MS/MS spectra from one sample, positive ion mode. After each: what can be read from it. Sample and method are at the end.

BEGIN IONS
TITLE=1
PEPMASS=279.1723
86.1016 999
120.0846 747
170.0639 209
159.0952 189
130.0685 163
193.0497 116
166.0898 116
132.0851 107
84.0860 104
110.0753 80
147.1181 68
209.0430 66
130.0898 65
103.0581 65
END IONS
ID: Ion formula probably C15H23N2O3+. A better scan would help confirm this. Much of the strong signal is not assigned to this ion. tR 194 s.

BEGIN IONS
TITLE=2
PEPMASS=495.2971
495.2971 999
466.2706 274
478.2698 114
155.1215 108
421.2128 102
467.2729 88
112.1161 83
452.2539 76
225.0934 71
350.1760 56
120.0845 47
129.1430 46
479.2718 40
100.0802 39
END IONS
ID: The ion is C28H39N4O4+. A better scan would help confirm this. tR 194 s.

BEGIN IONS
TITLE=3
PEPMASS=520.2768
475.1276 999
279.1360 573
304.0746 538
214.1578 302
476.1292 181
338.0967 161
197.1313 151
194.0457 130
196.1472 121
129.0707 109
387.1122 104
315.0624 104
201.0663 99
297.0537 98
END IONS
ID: Formula: undetermined. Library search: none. tR 195 s.

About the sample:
Sample origin: Mus musculus
Mass spectrometer: impact
Study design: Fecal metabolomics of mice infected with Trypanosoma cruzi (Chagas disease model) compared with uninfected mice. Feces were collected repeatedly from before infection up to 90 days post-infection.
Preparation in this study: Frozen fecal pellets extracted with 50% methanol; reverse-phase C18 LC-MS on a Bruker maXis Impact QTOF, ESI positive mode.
Infection phase: pre
Material: feces
Health: Chagas disease (infected)
Extract: 50% methanol
Treatment: Trypanosoma cruzi infection (CL+Luc)
Method: LC-MS C18 positive ESI, maXis Impact
Time: day 0 post-infection
Latitude and longitude as deposited: 32.84 N, 117.26 W
MassIVE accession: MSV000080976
